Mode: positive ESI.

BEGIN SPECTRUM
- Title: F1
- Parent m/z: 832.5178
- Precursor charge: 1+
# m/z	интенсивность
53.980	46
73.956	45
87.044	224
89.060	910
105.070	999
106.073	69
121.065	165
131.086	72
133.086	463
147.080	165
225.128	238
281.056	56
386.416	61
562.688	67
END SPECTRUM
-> Fragments with one fitting formula: 133.086 C6H13O3+, 131.086 C10H11+, 121.065 C8H9O+, 105.070 C8H9+, 89.060 C4H9O2+, 87.044 C4H7O2+. Retention 11.8 min.

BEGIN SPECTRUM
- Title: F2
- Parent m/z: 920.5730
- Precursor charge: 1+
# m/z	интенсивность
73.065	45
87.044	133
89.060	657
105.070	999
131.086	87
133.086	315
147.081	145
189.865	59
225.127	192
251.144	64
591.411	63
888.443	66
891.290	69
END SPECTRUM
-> Fragments with one fitting formula: 133.086 C6H13O3+, 131.086 C10H11+, 105.070 C8H9+, 89.060 C4H9O2+, 87.044 C4H7O2+. Retention 11.8 min.

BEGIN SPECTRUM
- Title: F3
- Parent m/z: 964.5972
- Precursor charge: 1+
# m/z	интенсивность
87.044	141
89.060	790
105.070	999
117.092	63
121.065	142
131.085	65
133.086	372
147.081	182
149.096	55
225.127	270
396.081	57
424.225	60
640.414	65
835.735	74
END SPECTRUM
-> Fragments with one fitting formula: 133.086 C6H13O3+, 121.065 C8H9O+, 117.092 C6H13O2+, 105.070 C8H9+, 89.060 C4H9O2+, 87.044 C4H7O2+. Retention 11.8 min.

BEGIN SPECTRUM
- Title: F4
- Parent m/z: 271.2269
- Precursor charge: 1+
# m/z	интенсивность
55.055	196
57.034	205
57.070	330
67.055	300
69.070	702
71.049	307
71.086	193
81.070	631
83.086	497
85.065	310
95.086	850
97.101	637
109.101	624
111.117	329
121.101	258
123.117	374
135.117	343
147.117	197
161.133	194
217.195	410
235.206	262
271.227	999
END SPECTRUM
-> Ion formula C16H31O3+; adduct and structure open. Class: Fatty Acyls. Retention 11.8 min.
Fragment ions: 55.055 C4H7+; 57.034 C3H5O+; 57.070 C4H9+; 67.055 C5H7+; 69.070 C5H9+; 71.049 C4H7O+; 71.086 C5H11+; 81.070 C6H9+; 83.086 C6H11+; 85.065 C5H9O+; 95.086 C7H11+; 97.101 C7H13+; 109.101 C8H13+; 111.117 C8H15+; 121.101 C9H13+; 123.117 C9H15+; 135.117 C10H15+; 147.117 C11H15+; 217.195 C16H25+ (loss of 3 H2O); 235.206 C16H27O+ (loss of 2 H2O); 271.227 precursor

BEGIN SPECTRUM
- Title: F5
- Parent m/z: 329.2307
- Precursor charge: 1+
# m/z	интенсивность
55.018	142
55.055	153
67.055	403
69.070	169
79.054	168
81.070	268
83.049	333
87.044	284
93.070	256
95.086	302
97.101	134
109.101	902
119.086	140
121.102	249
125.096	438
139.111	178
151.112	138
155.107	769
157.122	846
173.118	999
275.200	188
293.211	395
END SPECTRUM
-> Fragments with one fitting formula: 157.122 C9H17O2+, 155.107 C9H15O2+, 151.112 C10H15O+, 125.096 C8H13O+, 121.102 C9H13+, 119.086 C9H11+, 109.101 C8H13+, 97.101 C7H13+, 95.086 C7H11+, 93.070 C7H9+, 87.044 C4H7O2+, 83.049 C5H7O+, 81.070 C6H9+, 79.054 C6H7+, 69.070 C5H9+, 67.055 C5H7+, 55.055 C4H7+, 55.018 C3H3O+. Retention 10.7 min.

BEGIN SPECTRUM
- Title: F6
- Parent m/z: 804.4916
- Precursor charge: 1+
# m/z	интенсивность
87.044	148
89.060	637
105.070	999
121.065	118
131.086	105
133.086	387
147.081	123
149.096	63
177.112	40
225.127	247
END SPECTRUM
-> C44H70NO12+; most likely C44H66O12 as [M+NH4]+. No structure assigned. Retention 11.8 min.
Fragment ions: 87.044 C4H7O2+; 105.070 C8H9+; 121.065 C8H9O+; 131.086 C10H11+; 147.081 C10H11O+; 149.096 C10H13O+; 225.127 C16H17O+

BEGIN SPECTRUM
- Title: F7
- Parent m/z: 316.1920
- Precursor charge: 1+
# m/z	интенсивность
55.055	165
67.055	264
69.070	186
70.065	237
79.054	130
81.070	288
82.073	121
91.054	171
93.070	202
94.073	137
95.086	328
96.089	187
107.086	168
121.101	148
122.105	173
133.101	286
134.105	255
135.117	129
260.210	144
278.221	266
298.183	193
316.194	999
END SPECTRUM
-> Losses from the precursor: H2O to 298.183. Ranked ion formulas (unconfirmed): C19H26NO3+ 0.57. If right, neutral C19H25NO3, [M+H]+. If C19H26NO3+: main product ions: 135.117 C10H15+, 133.101 C10H13+, 121.101 C9H13+, 107.086 C8H11+, 95.086 C7H11+, 93.070 C7H9+, 91.054 C7H7+, 81.070 C6H9+, 79.054 C6H7+, 70.065 C4H8N+, 69.070 C5H9+, 67.055 C5H7+, 55.055 C4H7+. Retention 11.4 min.

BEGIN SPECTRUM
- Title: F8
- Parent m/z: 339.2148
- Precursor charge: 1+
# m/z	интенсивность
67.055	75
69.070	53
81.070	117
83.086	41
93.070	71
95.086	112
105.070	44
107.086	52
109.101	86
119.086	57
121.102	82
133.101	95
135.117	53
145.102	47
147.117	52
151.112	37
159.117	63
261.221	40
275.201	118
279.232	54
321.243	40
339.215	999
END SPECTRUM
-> Ion formula C17H32NaO5+; adduct and structure open. This ion alone may not settle the call. Retention 10.7 min.
Fragment ions: 67.055 C5H7+; 69.070 C5H9+; 81.070 C6H9+; 83.086 C6H11+; 93.070 C7H9+; 95.086 C7H11+; 105.070 C8H9+; 107.086 C8H11+; 109.101 C8H13+; 119.086 C9H11+; 121.102 C9H13+; 133.101 C10H13+; 135.117 C10H15+; 145.102 C11H13+; 147.117 C11H15+; 151.112 C10H15O+; 159.117 C12H15+; 339.215 precursor

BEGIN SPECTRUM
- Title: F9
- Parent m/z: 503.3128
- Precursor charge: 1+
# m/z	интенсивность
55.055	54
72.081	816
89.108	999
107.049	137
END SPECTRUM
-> Ranked ion formulas (unconfirmed): C28H43N2O6+ 0.66. If C28H43N2O6+: fragment formulas: 107.049 C7H7O+, 89.108 C4H13N2+, 72.081 C4H10N+, 55.055 C4H7+. Retention 11.2 min.

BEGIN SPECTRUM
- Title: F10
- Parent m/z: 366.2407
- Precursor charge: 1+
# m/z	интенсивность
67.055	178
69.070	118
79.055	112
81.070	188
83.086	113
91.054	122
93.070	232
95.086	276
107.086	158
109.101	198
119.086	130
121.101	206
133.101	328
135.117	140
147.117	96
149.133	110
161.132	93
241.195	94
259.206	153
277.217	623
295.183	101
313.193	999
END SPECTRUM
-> Ion formula probably C18H37ClNO4+. Retention 11.4 min.
Fragment ions: 67.055 C5H7+; 69.070 C5H9+; 79.055 C6H7+; 81.070 C6H9+; 83.086 C6H11+; 91.054 C7H7+; 93.070 C7H9+; 95.086 C7H11+; 107.086 C8H11+; 109.101 C8H13+; 119.086 C9H11+; 121.101 C9H13+; 133.101 C10H13+; 135.117 C10H15+; 147.117 C11H15+; 149.133 C11H17+; 161.132 C12H17+; 295.183 C18H28ClO+ (loss of H9NO3); 313.193 C18H30ClO2+ (loss of 2 H2O + NH3)

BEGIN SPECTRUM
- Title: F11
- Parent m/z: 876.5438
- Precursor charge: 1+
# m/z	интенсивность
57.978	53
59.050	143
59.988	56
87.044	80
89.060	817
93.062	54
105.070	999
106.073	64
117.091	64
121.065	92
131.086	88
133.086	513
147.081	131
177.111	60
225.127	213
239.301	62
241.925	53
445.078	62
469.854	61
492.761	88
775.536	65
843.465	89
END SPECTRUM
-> Fragments with one fitting formula: 133.086 C6H13O3+, 131.086 C10H11+, 121.065 C8H9O+, 117.091 C6H13O2+, 105.070 C8H9+, 89.060 C4H9O2+, 87.044 C4H7O2+, 59.050 C3H7O+. Retention 11.8 min.

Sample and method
Source given for the study: 818|Bacteroides thetaiotaomicron
MS platform: Q Exactive
Treatment: Pickles extract
Extract: C18 SPE, methanol-water (1:1)
Method: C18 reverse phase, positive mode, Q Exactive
Medium: PSB
Time: 72 h
Study: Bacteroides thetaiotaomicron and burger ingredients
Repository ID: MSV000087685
